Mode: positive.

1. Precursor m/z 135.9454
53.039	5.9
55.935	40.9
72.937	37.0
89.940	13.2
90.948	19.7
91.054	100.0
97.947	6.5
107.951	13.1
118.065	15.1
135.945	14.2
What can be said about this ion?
Reads as inorganic or metal-containing ion. A better scan would help confirm this. tR 1.8 min.

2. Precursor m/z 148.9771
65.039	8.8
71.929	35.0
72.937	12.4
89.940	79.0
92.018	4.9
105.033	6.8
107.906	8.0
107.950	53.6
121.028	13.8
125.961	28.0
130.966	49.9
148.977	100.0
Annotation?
Reads as inorganic or metal-containing ion. tR 3.1 min.

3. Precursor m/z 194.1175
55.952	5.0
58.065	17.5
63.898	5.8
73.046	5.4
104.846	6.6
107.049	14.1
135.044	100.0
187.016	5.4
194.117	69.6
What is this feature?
Neutral losses: C3H9N to 135.044. Peaks explained: 135.044 C8H7O2+, 107.049 C7H7O+, 58.065 C3H8N+. [M]+ of C11H16NO2; a weak lead is (4-carboxyphenyl)methyl-trimethylazanium, C[N+](C)(C)Cc1ccc(C(=O)O)cc1 or something close to it. tR 6.5 min.
Chance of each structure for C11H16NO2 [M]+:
  (4-carboxyphenyl)methyl-trimethylazanium, C[N+](C)(C)Cc1ccc(C(=O)O)cc1: 0.34
  (3-carboxyphenyl)methyl-trimethylazanium, C[N+](C)(C)Cc1cccc(C(=O)O)c1: 0.06
  not listed: 0.60

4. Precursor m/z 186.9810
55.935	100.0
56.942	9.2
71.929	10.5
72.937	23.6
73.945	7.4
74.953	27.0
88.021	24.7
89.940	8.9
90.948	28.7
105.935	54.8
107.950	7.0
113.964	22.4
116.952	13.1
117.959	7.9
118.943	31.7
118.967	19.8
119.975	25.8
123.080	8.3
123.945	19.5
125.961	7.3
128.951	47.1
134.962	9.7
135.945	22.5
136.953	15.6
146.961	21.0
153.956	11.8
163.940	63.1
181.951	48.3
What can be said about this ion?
Reads as inorganic or metal-containing ion. tR 2.7 min.

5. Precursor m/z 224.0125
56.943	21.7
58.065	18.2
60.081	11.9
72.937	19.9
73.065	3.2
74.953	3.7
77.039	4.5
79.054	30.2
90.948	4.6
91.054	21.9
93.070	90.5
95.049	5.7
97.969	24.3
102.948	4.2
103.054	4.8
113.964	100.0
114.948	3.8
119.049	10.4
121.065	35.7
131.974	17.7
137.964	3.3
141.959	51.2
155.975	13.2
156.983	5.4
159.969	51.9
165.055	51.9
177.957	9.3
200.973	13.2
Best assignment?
Reads as inorganic or metal-containing ion. tR 7.4 min.

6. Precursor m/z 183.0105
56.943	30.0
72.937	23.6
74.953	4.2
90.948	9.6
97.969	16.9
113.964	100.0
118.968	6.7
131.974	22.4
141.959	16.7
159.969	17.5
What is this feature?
Reads as inorganic or metal-containing ion. tR 7.3 min.

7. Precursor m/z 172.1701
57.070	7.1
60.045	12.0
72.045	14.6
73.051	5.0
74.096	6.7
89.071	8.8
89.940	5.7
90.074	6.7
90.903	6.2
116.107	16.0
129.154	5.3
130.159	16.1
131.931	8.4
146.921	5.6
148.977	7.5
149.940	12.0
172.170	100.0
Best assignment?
Neutral losses: C2H2O to 130.159, C4H8 to 116.107. Tentatively N,N-Dibutylacetamide, CCCCN(CCCC)C(C)=O (C10H21NO, [M+H]+). Likely class: Carboxylic acids and derivatives. A better scan would help confirm this. tR 6.3 min.
Chance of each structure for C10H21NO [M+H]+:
  N,N-Dibutylacetamide, CCCCN(CCCC)C(C)=O: 0.59
  not listed: 0.41

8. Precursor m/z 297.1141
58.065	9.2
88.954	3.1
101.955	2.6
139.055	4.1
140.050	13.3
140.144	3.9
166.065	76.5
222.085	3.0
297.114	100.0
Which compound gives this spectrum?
Candidate ion formulas, none certain: C19H13N4+ (71% of fragment height). tR 5.0 min.

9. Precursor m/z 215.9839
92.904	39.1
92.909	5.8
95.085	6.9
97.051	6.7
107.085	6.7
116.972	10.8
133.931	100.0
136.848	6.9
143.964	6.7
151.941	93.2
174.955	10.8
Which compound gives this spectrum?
Reads as inorganic or metal-containing ion. tR 6.4 min.

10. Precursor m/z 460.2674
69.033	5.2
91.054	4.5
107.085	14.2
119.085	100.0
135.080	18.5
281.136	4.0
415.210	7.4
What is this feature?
Candidate ion formulas, none certain: C22H42N3O3S2+ (100% of fragment height); C21H38N3O8+ (94% of fragment height). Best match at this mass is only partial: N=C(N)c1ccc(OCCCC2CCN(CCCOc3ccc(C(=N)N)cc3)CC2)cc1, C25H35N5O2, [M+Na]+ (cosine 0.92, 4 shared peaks). tR 6.7 min.

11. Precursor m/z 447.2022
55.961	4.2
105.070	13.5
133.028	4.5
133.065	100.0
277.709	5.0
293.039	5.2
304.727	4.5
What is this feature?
Main product ions: 133.065 C9H9O+, 133.028 C8H5O2+, 105.070 C8H9+. Tentative composition C24H31O8+. tR 6.0 min.
Chance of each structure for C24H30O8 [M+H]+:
  Cc1ccc(C(=O)C(O)(C(=O)c2ccc(C)c(C)c2)C(O)C(O)C(O)C(O)CO)cc1C: 0.14
  Cc1cccc(C(=O)C(O)(C(=O)c2cccc(C)c2C)C(O)C(O)C(O)C(O)CO)c1C: 0.05
  not listed: 0.81

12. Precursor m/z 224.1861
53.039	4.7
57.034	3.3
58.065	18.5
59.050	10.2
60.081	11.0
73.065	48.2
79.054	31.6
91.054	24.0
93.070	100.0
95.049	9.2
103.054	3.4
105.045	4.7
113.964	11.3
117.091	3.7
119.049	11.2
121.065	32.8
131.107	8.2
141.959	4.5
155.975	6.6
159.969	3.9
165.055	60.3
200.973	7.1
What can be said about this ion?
Tentative composition C10H26NO4+. tR 4.7 min.
Chance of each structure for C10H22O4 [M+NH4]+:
  COCC(C)OCC(C)OCC(C)O: 0.19
  not listed: 0.81

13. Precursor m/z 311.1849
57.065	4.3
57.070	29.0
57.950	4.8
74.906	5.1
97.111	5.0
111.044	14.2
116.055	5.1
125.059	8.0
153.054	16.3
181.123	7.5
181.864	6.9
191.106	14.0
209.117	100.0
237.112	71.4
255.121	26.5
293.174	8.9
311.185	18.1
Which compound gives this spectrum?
Neutral losses: C4H8 to 255.121. Peaks explained: 237.112 C13H17O4+, 209.117 C12H17O3+. Likely formula C17H26O5 ([M+H]+, ion C17H27O5+). tR 6.5 min.

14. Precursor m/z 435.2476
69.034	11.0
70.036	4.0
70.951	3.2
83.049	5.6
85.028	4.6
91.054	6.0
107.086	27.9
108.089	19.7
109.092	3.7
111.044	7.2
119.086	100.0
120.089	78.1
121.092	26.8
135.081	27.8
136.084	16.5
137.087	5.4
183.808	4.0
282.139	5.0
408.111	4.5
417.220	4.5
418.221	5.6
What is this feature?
Candidate ion formulas, none certain: C21H36N2NaO6+ (67% of fragment height). tR 6.8 min.

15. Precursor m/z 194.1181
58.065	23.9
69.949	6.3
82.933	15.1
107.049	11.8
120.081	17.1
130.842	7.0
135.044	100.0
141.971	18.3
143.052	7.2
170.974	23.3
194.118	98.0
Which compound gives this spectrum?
Neutral losses: C3H9N to 135.044. [M]+ of C11H16NO2; a weak lead is (4-carboxyphenyl)methyl-trimethylazanium, C[N+](C)(C)Cc1ccc(C(=O)O)cc1 or something close to it. tR 2.1 min.
Chance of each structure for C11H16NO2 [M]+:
  (4-carboxyphenyl)methyl-trimethylazanium, C[N+](C)(C)Cc1ccc(C(=O)O)cc1: 0.47
  (3-carboxyphenyl)methyl-trimethylazanium, C[N+](C)(C)Cc1cccc(C(=O)O)c1: 0.06
  not listed: 0.47

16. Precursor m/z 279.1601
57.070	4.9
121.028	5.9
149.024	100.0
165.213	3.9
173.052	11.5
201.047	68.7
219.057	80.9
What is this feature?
Peaks explained: 149.024 C8H5O3+, 121.028 C7H5O2+, 57.070 C4H9+. [M+H]+ of C16H22O4; a weak lead is Dibutyl phthalate, CCCCOC(=O)c1ccccc1C(=O)OCCCC or something close to it. tR 6.2 min.

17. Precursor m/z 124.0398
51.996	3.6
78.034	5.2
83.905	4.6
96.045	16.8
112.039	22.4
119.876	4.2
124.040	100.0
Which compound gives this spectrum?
Neutral losses: CO to 96.045, CH2O2 to 78.034. Fragment formulas: 96.045 C5H6NO+, 78.034 C5H4N+. Likely formula C6H5NO2 ([M+H]+, ion C6H6NO2+). tR 3.1 min.

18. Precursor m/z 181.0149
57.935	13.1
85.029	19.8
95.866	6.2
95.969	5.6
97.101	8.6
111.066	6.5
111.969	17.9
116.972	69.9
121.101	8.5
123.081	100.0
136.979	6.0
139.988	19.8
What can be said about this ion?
No annotation. tR 5.8 min.

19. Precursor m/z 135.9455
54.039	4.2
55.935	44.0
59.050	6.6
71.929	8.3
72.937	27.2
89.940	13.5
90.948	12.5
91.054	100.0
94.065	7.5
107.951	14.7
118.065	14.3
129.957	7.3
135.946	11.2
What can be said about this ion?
Neutral losses: CO to 107.951, CH2O2 to 89.940. tR 2.5 min.

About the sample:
Acquired on: Q Exactive
This injection: run type: blank
Dataset: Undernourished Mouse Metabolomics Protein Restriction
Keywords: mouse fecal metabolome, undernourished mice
